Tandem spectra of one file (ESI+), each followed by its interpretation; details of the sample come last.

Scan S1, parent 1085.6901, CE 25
86.0968 | 11 C5H12N+
104.1072 | 99 C5H14NO+
487.2787 | 3
503.2524 | 53
546.3539 | 4
562.3257 | 100
Assignment: Ion formula C52H108KN2O14P2+; adduct and structure open. Another ion of the same compound would help confirm this. RT = 2.7 min

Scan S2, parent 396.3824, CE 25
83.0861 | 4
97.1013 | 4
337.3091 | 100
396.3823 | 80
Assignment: Likely formula C25H50NO2 ([M]+, ion C25H50NO2+). RT = 3.0 min

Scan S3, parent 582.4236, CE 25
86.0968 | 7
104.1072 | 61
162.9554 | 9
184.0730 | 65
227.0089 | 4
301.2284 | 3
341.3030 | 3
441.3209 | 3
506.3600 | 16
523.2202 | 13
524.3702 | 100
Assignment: By mass alone: 104.1072 C5H14NO+, 86.0968 C5H12N+. Often a marker: 104.1072 (choline); isomers are possible. RT = 2.9 min

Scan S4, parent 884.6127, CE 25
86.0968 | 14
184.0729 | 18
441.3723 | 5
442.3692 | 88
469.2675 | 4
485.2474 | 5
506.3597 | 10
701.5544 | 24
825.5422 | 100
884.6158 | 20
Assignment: Mass differences fit C3H9N to 825.5422. By mass alone: 86.0968 C5H12N+. RT = 3.0 min

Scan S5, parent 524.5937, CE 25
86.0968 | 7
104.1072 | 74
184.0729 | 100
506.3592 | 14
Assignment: By mass alone: 104.1072 C5H14NO+, 86.0968 C5H12N+. Often a marker: 104.1072 (choline); isomers are possible. The spectrum may be mixed. RT = 2.8 min

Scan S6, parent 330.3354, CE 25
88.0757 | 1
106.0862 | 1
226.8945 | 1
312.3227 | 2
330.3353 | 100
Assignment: Ion formula C20H44NO2+; adduct and structure open. A better scan would help confirm this. RT = 2.3 min

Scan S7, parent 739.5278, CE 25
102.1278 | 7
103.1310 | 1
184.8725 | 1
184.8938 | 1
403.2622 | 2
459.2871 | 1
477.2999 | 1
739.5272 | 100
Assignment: By mass alone: 102.1278 C6H16N+. Formula candidates: C41H77N2O5P2+, score 0.16. RT = 2.4 min

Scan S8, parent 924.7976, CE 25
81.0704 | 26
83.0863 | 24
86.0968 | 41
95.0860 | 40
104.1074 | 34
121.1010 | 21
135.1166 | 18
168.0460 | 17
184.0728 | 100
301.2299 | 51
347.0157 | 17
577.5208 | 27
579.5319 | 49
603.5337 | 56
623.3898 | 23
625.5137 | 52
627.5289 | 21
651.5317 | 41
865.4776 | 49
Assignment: By mass alone: 135.1166 C10H15+, 121.1010 C9H13+, 104.1074 C5H14NO+, 95.0860 C7H11+, 86.0968 C5H12N+, 83.0863 C6H11+, 81.0704 C6H9+. Often a marker: 104.1074 (choline); isomers are possible. RT = 2.5 min

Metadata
Instrument: Thermo Q Exactive Plus Orbitrap
Run type: pooled QC
Method: positive mode, reversed phase C18
This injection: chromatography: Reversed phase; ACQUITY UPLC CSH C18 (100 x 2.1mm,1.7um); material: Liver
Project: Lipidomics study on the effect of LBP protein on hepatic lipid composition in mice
